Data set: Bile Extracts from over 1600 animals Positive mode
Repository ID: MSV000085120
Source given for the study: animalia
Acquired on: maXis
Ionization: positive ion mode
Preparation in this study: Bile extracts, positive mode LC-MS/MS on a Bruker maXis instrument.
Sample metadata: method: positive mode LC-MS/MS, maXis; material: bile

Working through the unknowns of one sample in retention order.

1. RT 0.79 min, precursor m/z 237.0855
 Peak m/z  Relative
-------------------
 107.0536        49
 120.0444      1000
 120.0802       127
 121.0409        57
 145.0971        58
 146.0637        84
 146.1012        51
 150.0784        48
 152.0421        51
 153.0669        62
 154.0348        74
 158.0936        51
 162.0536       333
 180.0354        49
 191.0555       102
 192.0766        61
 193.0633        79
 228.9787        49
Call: Tentative composition C11H13N2O4+.
Assigned peaks: 162.0536 = C9H8NO2+ loss of C2H5NO2; 153.0669 = C7H9N2O2+ loss of C4H4O2; 120.0802 = C8H10N+ loss of C3H3NO4; 120.0444 = C7H6NO+ loss of C4H7NO3
Candidates for C11H12N2O4 [M+H]+, with the chance of each: 2-[(4-acetamidobenzoyl)amino]acetic acid, CC(=O)Nc1ccc(C(=O)NCC(=O)O)cc1, p=0.40; none of these, p=0.60

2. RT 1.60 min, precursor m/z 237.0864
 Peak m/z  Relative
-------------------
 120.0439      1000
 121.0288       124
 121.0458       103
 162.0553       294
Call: [M+H]+ of C11H12N2O4, probably 2-[(4-acetamidobenzoyl)amino]acetic acid, CC(=O)Nc1ccc(C(=O)NCC(=O)O)cc1. Likely class: Benzene and substituted derivatives.
Assigned peaks: 162.0553 = C9H8NO2+ (piece *C(=O)c1ccc(NC(C)=O)cc1); 121.0288 = C7H5O2+ loss of C4H8N2O2; 120.0439 = C7H6NO+ loss of C4H7NO3
Candidates for C11H12N2O4 [M+H]+, with the chance of each: 2-[(4-acetamidobenzoyl)amino]acetic acid, CC(=O)Nc1ccc(C(=O)NCC(=O)O)cc1, p=0.75; none of these, p=0.25

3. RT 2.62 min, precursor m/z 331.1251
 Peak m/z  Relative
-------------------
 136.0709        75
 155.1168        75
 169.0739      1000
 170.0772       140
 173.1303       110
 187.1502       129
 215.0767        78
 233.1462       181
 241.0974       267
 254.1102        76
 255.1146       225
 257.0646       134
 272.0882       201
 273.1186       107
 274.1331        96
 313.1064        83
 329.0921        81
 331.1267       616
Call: Mass differences fit C6H10O5 to 169.0739.

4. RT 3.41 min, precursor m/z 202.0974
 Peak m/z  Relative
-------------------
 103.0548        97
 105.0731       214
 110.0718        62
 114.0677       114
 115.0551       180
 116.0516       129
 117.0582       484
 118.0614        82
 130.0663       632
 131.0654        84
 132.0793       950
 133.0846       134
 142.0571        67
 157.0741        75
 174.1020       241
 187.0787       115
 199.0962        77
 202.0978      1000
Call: Tentative composition C11H12N3O+. The call may need more than this one scan.
Assigned peaks: 202.0978 = C11H12N3O+ (precursor); 174.1020 = C10H12N3+ loss of CO; 132.0793 = C9H10N+ loss of C2H2N2O; 130.0663 = C9H8N+ loss of C2H4N2O; 115.0551 = C9H7+ loss of C2H5N3O; 110.0718 = C5H8N3+ loss of C6H4O; 103.0548 = C8H7+ loss of C3H5N3O

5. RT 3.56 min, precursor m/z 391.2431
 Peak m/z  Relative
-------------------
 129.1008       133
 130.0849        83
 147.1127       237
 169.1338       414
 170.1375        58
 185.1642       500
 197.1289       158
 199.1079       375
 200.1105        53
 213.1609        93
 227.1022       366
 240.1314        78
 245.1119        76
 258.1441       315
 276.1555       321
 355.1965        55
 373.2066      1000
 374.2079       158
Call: Formula candidates: C18H35N2O7+ 0.18.

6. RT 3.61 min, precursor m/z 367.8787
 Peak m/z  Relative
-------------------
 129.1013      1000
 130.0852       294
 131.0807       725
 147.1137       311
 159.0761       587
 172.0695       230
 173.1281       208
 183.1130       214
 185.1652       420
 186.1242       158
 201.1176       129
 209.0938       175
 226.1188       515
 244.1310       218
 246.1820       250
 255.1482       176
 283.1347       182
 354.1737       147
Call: By mass alone: 131.0807 C5H11N2O2+.

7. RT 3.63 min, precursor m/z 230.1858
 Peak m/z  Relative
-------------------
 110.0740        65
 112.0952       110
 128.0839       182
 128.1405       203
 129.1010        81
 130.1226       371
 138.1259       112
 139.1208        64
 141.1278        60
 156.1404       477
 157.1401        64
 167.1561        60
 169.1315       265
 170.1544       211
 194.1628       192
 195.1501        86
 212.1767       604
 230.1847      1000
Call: Mass differences fit H2O to 212.1767, H2O + NH3 to 195.1501.

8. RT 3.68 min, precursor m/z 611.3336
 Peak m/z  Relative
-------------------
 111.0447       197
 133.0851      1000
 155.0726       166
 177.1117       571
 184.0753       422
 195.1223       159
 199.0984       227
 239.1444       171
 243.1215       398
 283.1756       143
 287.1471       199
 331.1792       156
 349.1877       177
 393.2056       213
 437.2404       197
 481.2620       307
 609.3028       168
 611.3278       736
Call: By mass alone: 111.0447 C6H7O2+.
